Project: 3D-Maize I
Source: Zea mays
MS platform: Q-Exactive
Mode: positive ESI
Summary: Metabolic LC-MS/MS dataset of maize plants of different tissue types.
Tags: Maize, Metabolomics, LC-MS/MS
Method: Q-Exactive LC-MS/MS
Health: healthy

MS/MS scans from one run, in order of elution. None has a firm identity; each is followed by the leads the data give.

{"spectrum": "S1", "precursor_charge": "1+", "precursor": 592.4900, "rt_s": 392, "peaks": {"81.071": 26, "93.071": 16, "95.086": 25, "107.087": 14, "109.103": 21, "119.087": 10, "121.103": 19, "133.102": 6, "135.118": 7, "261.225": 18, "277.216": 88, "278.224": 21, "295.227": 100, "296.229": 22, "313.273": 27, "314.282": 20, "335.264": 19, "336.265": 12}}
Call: By mass alone: 119.087 C9H11+, 95.086 C7H11+.

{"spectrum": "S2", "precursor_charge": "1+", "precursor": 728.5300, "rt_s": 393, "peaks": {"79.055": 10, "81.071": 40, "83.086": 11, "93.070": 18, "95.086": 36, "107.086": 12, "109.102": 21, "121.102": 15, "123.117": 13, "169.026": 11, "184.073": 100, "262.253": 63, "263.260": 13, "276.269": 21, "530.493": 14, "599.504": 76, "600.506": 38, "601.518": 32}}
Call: By mass alone: 123.117 C9H15+, 121.102 C9H13+, 109.102 C8H13+, 107.086 C8H11+, 95.086 C7H11+, 93.070 C7H9+, 83.086 C6H11+, 81.071 C6H9+, 79.055 C6H7+.

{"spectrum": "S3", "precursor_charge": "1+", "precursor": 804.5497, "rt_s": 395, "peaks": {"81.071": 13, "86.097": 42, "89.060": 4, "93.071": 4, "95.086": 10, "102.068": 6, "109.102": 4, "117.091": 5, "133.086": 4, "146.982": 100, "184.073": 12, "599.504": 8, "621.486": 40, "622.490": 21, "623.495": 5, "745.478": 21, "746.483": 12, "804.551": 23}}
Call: Tentatively the lipid PC 36:4 (C44H80NO8P, [M+Na]+). Estimated probability 0.59.
Peak formulas, by exact mass: 804.551 C44H80NNaO8P+ precursor; 745.478 C41H71NaO8P+ (C3H9N lost); 146.982 C2H5NaO4P+; 117.091 C6H13O2+; 109.102 C8H13+; 95.086 C7H11+; 93.071 C7H9+; 86.097 C5H12N+; 81.071 C6H9+

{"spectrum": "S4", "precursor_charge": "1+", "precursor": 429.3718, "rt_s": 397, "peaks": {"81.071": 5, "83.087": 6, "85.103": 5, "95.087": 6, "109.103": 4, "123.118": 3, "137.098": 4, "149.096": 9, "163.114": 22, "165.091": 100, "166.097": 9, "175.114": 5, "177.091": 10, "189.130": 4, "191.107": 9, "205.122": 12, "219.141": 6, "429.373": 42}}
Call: Ion C29H49O2+, likely [M+H]+ of C29H48O2; structure open. Likely class: Steroids and steroid derivatives. This scan alone may not settle the call. Estimated probability 0.77.
Structure candidates for C29H48O2 [M+H]+, most likely first: CCC(CCC(C)C1CCC2C3C(=O)C=C4CC(O)CCC4(C)C3CCC12C)C(C)C, p=0.32; Stigmastane-3,6-dione, CCC(CCC(C)C1CCC2C3CC(=O)C4CC(=O)CCC4(C)C3CCC12C)C(C)C, p=0.05; CCC(CCC(C)C1CCC2C3C(C=O)=C4CC(O)CCC4(C)C3CCC12C)C(C)C, p=0.04; CCC(CCC(C)C1CCC2C3C(=O)C(=O)C4CCCCC4(C)C3CCC12C)C(C)C, p=0.03; CC(C)C(CCO)CCC(C)C1CCC2C3C(=O)C=C4CCCCC4(C)C3CCC12C, p=0.03; other, p=0.53
Peak formulas, by exact mass: 429.373 C29H49O2+ precursor; 205.122 C13H17O2+; 191.107 C12H15O2+; 177.091 C11H13O2+; 165.091 C10H13O2+; 149.096 C10H13O+

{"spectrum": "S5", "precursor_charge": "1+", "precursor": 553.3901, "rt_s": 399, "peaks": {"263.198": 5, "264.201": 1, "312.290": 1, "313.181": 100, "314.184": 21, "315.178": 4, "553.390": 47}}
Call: Ion C30H58NaO5S+, likely [M+Na]+ of C30H58O5S; structure open. Estimated probability 0.71.
Structure candidates for C30H58O5S [M+Na]+, most likely first: Didodecyl 3,3'-sulphinylbispropionate, CCCCCCCCCCCCOC(=O)CC[S+]([O-])CCC(=O)OCCCCCCCCCCCC, p=0.37; other, p=0.63
Peak formulas, by exact mass: 553.390 C30H58NaO5S+ precursor; 313.181 C15H30NaO3S+; 263.198 C15H28NaO2+

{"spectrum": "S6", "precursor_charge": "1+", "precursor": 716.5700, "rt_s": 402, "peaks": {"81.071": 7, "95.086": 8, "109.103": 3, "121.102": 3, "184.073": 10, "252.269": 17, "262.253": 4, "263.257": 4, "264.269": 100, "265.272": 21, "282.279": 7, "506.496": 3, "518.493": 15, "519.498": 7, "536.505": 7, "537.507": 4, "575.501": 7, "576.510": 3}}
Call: Probably HexCer 34:1;O3, C40H77NO9, as [M+H]+. Estimated probability 0.71.
Peak formulas, by exact mass: 536.505 C34H66NO3+; 518.493 C34H64NO2+; 282.279 C18H36NO+; 264.269 C18H34N+; 252.269 C17H34N+; 95.086 C7H11+; 81.071 C6H9+

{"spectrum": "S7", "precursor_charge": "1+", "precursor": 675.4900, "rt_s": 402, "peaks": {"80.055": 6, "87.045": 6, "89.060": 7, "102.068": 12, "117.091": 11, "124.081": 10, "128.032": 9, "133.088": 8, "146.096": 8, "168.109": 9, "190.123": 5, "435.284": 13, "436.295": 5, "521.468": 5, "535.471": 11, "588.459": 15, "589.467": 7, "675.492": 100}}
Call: Tentative composition C37H68N2NaO7+. Another ion of the same compound would help confirm this. Estimated probability 0.63.
Peak formulas, by exact mass: 675.492 C37H68N2NaO7+ precursor; 588.459 C34H63NNaO5+ (C3H5NO2 lost); 436.295 C24H40N2O5+•; 435.284 C22H40N2NaO5+; 190.123 C12H16NO+; 128.032 C3H7NNaO3+; 117.091 C6H13O2+; 87.045 C4H7O2+

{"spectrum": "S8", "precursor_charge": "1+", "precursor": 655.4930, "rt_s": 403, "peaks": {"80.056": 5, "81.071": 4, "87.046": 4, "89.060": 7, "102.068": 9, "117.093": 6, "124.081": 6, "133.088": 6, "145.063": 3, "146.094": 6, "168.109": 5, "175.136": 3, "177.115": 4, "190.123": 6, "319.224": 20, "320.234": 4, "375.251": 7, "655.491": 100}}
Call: Tentative composition C39H68NaO6+. Estimated probability 0.56.
Peak formulas, by exact mass: 655.491 C39H68NaO6+ precursor; 375.251 C21H36NaO4+; 319.224 C18H32NaO3+; 145.063 C8H10NaO+

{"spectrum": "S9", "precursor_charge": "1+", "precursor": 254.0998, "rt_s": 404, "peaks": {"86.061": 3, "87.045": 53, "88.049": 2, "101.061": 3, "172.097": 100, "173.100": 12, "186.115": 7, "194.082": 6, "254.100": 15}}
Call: [M+Na]+ of C10H17NO5; best candidate, uncertain: 2-[acetyl(2-acetyloxyethyl)amino]ethyl acetate, CC(=O)OCCN(CCOC(C)=O)C(C)=O. Likely class: Carboxylic acids and derivatives. Estimated probability 0.65.
Structure candidates for C10H17NO5 [M+Na]+, most likely first: 2-[acetyl(2-acetyloxyethyl)amino]ethyl acetate, CC(=O)OCCN(CCOC(C)=O)C(C)=O, p=0.65; other, p=0.35
Peak formulas, by exact mass: 254.100 C10H17NNaO5+ precursor; 194.082 C10H12NO3+ (H5NaO2 lost); 172.097 C8H14NO3+ (C2H3NaO2 lost); 87.045 C4H7O2+

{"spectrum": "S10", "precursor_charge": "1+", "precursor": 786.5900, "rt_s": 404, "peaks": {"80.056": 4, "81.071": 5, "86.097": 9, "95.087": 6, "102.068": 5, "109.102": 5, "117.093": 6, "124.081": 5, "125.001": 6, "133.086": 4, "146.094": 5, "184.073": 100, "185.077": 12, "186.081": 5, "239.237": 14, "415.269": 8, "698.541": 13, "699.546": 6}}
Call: By mass alone: 109.102 C8H13+, 86.097 C5H12N+, 81.071 C6H9+.

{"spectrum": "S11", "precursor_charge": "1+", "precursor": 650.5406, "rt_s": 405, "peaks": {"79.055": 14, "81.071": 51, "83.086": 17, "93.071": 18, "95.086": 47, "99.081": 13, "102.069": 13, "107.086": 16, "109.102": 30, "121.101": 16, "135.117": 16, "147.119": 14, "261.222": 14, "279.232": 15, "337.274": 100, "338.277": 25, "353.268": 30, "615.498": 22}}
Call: By mass alone: 135.117 C10H15+, 121.101 C9H13+, 109.102 C8H13+, 107.086 C8H11+, 99.081 C6H11O+, 95.086 C7H11+, 83.086 C6H11+, 81.071 C6H9+, 79.055 C6H7+.

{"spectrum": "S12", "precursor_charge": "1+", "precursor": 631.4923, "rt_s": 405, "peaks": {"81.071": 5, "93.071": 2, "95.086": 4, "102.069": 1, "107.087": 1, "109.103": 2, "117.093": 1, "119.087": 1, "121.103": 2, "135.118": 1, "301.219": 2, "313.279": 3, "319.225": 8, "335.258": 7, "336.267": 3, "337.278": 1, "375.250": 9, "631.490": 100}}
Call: By mass alone: 95.086 C7H11+, 81.071 C6H9+.

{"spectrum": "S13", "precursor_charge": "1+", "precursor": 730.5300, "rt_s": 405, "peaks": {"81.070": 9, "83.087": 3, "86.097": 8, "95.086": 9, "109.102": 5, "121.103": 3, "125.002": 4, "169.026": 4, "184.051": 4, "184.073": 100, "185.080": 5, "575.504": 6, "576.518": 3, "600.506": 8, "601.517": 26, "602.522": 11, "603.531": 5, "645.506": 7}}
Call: Tentative composition C40H75NO8P+. What was isolated is the M+2 isotope of that ion. Estimated probability 0.65.

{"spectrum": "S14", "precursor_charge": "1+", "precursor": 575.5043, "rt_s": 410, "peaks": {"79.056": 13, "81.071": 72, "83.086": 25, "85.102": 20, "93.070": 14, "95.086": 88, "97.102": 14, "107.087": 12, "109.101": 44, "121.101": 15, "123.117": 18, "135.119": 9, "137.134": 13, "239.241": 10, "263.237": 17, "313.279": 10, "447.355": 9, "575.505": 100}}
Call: Candidate ion formulas, none certain: C37H67O4+ 0.75. If right, neutral C37H66O4, [M+H]+. Under C37H67O4+: main product ions: 263.237 C18H31O+, 123.117 C9H15+, 121.101 C9H13+, 109.101 C8H13+, 97.102 C7H13+, 95.086 C7H11+, 93.070 C7H9+, 85.102 C6H13+, 83.086 C6H11+, 81.071 C6H9+.

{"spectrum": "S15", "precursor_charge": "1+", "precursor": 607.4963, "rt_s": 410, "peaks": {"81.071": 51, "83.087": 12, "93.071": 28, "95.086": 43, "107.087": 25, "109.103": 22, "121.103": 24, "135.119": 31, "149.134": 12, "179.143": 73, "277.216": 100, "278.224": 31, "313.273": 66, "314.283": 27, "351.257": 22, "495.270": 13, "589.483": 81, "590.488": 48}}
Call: Tentative composition C37H67O6+. Another ion of the same compound would help confirm this. Estimated probability 0.56.
Peak formulas, by exact mass: 589.483 C37H65O5+ (H2O lost); 278.224 C18H30O2+•; 277.216 C18H29O2+; 179.143 C12H19O+; 95.086 C7H11+; 81.071 C6H9+
